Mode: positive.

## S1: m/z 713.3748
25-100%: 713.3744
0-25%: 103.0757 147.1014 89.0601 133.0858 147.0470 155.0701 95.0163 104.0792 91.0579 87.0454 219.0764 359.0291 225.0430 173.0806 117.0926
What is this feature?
By mass alone: 89.0601 C4H9O2+, 87.0454 C4H7O2+. Eluted at 7.6 min.

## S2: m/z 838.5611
25-100%: 103.0757 [C5H11O2+] 89.0601 [C4H9O2+] 133.0859 193.0969 299.0612 [C9H15O11+] 147.1014 [C7H15O3+] 87.0445 [C4H7O2+]
0-25%: 677.4365 [C31H65O15+ loss of C11H15N] 121.0649 [C8H9O+] 291.2314 [C19H31O2+] 247.2053 [C17H27O+] 85.1017 [C6H13+] 237.0866 165.0909 [C10H13O2+] 678.4396 [C34H64NO12+ loss of C8H16O3] 177.1121 [C8H17O4+] 529.3729 [C29H53O8+] 131.0703 [C6H11O3+] 147.0811 [C10H11O+] 319.1646 403.2323 [C20H35O8+] 300.0616
Identity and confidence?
Tentative composition C42H80NO15+. This scan alone may not settle the call. (p = 0.70). Eluted at 7.6 min.

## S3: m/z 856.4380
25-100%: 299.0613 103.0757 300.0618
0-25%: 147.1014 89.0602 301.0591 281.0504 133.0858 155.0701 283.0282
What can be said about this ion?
Reads as siloxane background ion. (p = 0.95). Eluted at 7.6 min.

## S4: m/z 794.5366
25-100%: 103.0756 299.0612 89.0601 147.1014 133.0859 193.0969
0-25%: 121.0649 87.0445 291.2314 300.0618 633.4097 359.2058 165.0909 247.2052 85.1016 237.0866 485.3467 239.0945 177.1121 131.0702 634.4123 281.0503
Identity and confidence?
By mass alone: 89.0601 C4H9O2+, 87.0445 C4H7O2+, 85.1016 C6H13+. Eluted at 7.6 min.

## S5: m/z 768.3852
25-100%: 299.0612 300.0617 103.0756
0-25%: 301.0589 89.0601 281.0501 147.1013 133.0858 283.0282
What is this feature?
Reads as siloxane background ion. (p = 0.95). Eluted at 7.6 min.

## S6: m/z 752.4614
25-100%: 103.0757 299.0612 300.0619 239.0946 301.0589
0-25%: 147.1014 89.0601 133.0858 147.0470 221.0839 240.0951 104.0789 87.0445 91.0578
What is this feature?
By mass alone: 89.0601 C4H9O2+, 87.0445 C4H7O2+. Eluted at 7.6 min.

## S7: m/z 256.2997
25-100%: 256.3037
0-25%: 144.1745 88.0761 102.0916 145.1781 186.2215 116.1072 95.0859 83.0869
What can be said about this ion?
By mass alone: 144.1745 C9H22N+. Tentative formulas, best first: C17H38N+ 0.43. Eluted at 7.6 min.

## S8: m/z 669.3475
25-100%: 669.3483 [C29H58KO14+ (precursor)]
0-25%: 103.0756 [C5H11O2+] 89.0601 [C4H9O2+] 147.1013 [C7H15O3+] 147.0470 133.0875 95.0163 104.0802 359.0301 155.0702 91.0579 87.0453 [C4H7O2+] 219.0798
Best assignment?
Tentative composition C29H58KO14+. (p = 0.66). Eluted at 7.6 min.
Candidates for C29H58O14 [M+K]+, with the chance of each: 0.07 COCCOCCOCCOCCOCCOCCOCCOCCOCCOCCOCCOCC(=O)OC(C)(C)C | 0.07 C=COCCOCCOCCOCCOCCOCCOCCOCCOCCOCCOCCOCCOCCOC | 0.03 COCCOCCOCCOCCOCCOCCOCCOCCOCCOCCOCCOCCOC(=O)C(C)C | 0.83 other

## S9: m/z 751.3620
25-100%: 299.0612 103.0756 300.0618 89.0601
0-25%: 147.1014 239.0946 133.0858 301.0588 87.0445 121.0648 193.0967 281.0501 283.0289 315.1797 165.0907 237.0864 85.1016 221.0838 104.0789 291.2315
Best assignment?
By mass alone: 89.0601 C4H9O2+, 87.0445 C4H7O2+. Eluted at 7.7 min.

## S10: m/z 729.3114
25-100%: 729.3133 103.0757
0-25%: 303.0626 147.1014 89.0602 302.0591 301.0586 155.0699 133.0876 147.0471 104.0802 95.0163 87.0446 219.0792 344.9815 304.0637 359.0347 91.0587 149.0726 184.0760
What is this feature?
By mass alone: 89.0602 C4H9O2+, 87.0446 C4H7O2+. Eluted at 7.7 min.

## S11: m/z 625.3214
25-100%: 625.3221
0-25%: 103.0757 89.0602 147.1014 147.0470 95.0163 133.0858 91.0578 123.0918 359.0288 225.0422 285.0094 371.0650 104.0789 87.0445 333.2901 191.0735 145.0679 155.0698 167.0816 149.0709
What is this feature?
By mass alone: 89.0602 C4H9O2+, 87.0445 C4H7O2+. Eluted at 7.7 min.

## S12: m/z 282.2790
25-100%: 282.2787 [C18H36NO+ (precursor)] 97.1015 [C7H13+ loss of C11H23NO] 83.0860 [C6H11+ loss of C12H25NO] 247.2416 [C18H31+ loss of H2O + NH3] 95.0859 [C7H11+ loss of C11H25NO] 135.1167 [C10H15+ loss of C8H21NO] 81.0704 [C6H9+] 265.2520 [C18H33O+ loss of NH3] 121.1012 [C9H13+ loss of C9H23NO] 111.1170 [C8H15+ loss of C10H21NO] 109.1014 [C8H13+ loss of C10H23NO] 149.1323 [C11H17+ loss of C7H19NO]
0-25%: 114.0915 [C6H12NO+ loss of C12H24] 107.0858 [C8H11+ loss of C10H25NO] 97.0651 [C6H9O+ loss of C12H27N] 111.0806 [C7H11O+ loss of C11H25N] 100.0760 [C5H10NO+ loss of C13H26] 93.0703 [C7H9+ loss of C11H27NO] 163.1479 125.0961 [C8H13O+ loss of C10H23N] 85.1016 [C6H13+ loss of C12H23NO] 123.1168 [C9H15+ loss of C9H21NO]
What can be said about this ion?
A weak lead: FA 18:1 amide, C18H35NO, [M+H]+. (p = 0.52). Eluted at 7.8 min.

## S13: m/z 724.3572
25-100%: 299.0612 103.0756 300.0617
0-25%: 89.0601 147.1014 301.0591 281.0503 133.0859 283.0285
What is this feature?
Reads as siloxane background ion. (p = 0.95). Eluted at 7.8 min.

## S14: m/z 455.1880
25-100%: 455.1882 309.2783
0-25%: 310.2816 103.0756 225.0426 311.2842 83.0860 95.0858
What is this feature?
The ion is C20H32NaO10+. Another ion of the same compound would help confirm this. Eluted at 7.8 min.

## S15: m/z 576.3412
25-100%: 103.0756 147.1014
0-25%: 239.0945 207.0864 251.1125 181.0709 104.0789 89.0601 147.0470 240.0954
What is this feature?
Tentative formulas, best first: C25H54NO11S+ 0.36; C28H50NO11+ 0.09. Eluted at 7.8 min.

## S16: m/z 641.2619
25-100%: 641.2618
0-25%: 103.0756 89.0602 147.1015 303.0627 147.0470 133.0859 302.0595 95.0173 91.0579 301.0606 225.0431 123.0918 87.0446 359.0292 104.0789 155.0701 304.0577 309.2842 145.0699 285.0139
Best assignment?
By mass alone: 89.0602 C4H9O2+, 87.0446 C4H7O2+. Eluted at 7.8 min.

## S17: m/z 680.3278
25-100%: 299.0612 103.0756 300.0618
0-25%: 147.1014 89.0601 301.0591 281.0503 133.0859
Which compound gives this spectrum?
Reads as siloxane background ion. (p = 0.95). Eluted at 7.8 min.

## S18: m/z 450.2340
25-100%: 155.0701 433.2063 [C20H33O10+ loss of NH3] 173.0806
0-25%: 434.2098 217.1067 [C10H17O5+] 111.0443 [C6H7O2+] 156.0734 389.1797 [C18H29O9+ loss of C2H7NO] 83.0496 [C5H7O+]
Best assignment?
[M+NH4]+ of C20H32O10, probably 1,4,7,14,17,20-hexaoxacyclohexacosane-8,13,21,26-tetrone, O=C1CCCCC(=O)OCCOCCOC(=O)CCCCC(=O)OCCOCCO1. (p = 0.74). Eluted at 7.9 min.
Candidates for C20H32O10 [M+NH4]+, with the chance of each: 0.74 1,4,7,14,17,20-hexaoxacyclohexacosane-8,13,21,26-tetrone, O=C1CCCCC(=O)OCCOCCOC(=O)CCCCC(=O)OCCOCCO1 | 0.26 other

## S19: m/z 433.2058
25-100%: 155.0701
0-25%: 433.2063 [C20H33O10+ (precursor)] 173.0807 111.0442 [C6H7O2+] 217.1068 [C10H17O5+] 156.0735 83.0496 [C5H7O+] 389.1800 [C18H29O9+ loss of C2H4O] 127.0754 [C7H11O2+]
Best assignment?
[M+H]+ of C20H32O10; best candidate, uncertain: 1,4,7,14,17,20-hexaoxacyclohexacosane-8,13,21,26-tetrone, O=C1CCCCC(=O)OCCOCCOC(=O)CCCCC(=O)OCCOCCO1. Class: Carboxylic acids and derivatives. (p = 0.67). Eluted at 7.9 min.
Candidates for C20H32O10 [M+H]+, with the chance of each: 0.67 1,4,7,14,17,20-hexaoxacyclohexacosane-8,13,21,26-tetrone, O=C1CCCCC(=O)OCCOCCOC(=O)CCCCC(=O)OCCOCCO1 | 0.33 other

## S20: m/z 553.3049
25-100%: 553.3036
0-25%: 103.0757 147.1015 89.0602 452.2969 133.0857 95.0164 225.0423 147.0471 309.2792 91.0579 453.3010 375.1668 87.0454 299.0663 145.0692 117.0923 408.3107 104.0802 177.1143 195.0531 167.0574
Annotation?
By mass alone: 89.0602 C4H9O2+, 87.0454 C4H7O2+. Eluted at 8.1 min.

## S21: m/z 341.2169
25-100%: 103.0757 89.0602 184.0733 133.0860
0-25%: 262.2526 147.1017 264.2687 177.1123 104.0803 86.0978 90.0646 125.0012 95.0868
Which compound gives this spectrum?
By mass alone: 89.0602 C4H9O2+, 86.0978 C5H12N+. Eluted at 8.1 min.

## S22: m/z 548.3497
25-100%: 123.0805 [C8H11O+] 297.1229 [C17H17N2O3+]
0-25%: 419.1960 [C25H27N2O4+ loss of C8H19N] 124.0838 298.1260 103.0757 [C5H11O2+] 420.1993 475.2586 [C29H35N2O4+ loss of C4H11N] 431.3260
Annotation?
Tentative composition C33H46N3O4+. (p = 0.50). Eluted at 8.1 min.

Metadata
Organism or sample type: Homo sapiens
Mass spectrometer: Q Exactive
Study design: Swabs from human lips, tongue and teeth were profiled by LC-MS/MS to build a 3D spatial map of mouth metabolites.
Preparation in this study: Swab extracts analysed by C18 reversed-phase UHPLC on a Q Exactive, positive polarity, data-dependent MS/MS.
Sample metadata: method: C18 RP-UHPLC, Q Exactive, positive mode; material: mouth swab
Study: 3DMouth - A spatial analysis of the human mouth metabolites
Keywords: Human, Swab, Mouth, Teeth
